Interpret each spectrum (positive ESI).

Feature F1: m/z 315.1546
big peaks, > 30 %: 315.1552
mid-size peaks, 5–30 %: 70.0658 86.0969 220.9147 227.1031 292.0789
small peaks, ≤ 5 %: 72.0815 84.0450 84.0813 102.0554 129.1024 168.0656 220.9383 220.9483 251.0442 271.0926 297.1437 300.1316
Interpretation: Fragments with one fitting formula: 168.0656 C8H10NO3+, 129.1024 C6H13N2O+, 102.0554 C4H8NO2+, 86.0969 C5H12N+, 84.0813 C5H10N+, 84.0450 C4H6NO+, 72.0815 C4H10N+, 70.0658 C4H8N+. Commonly read as 86.0969 (leucine or isoleucine immonium), 84.0813 (lysine or pipecolate immonium), 84.0450 (glutamate or glutamine fragment), though other structures fit. No formula scored well. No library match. Elutes at 0.9 min.

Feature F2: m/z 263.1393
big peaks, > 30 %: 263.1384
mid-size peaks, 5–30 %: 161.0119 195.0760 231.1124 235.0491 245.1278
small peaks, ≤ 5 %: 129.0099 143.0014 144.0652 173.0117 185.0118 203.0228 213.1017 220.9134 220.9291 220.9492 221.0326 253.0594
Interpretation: Best ion formula, uncertain: C14H19N2O3+. This spectrum alone may not be enough to confirm it. Elutes at 1.0 min.

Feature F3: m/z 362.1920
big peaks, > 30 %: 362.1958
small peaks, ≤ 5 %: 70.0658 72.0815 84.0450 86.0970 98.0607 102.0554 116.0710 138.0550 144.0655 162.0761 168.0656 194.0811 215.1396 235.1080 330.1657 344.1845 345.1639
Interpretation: Losses from the precursor: CH4O to 330.1657. Fragments with one fitting formula: 168.0656 C8H10NO3+, 144.0655 C6H10NO3+, 138.0550 C7H8NO2+, 116.0710 C5H10NO2+, 102.0554 C4H8NO2+, 98.0607 C5H8NO+, 86.0970 C5H12N+, 84.0450 C4H6NO+, 72.0815 C4H10N+, 70.0658 C4H8N+. Commonly read as 86.0970 (leucine or isoleucine immonium), 84.0450 (glutamate or glutamine fragment), 70.0658 (proline immonium), though other structures fit. No formula scored well. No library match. Elutes at 0.9 min.

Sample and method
Source given for the study: environmental samples
Study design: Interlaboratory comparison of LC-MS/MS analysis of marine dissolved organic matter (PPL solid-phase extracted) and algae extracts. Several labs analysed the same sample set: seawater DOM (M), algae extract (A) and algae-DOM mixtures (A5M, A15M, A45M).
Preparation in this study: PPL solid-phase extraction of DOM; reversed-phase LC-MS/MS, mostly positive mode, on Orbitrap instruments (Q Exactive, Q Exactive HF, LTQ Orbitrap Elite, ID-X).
Method: laboratory 8
Extract: PPL solid-phase extraction
Material: algae extract 5% in marine DOM
Project: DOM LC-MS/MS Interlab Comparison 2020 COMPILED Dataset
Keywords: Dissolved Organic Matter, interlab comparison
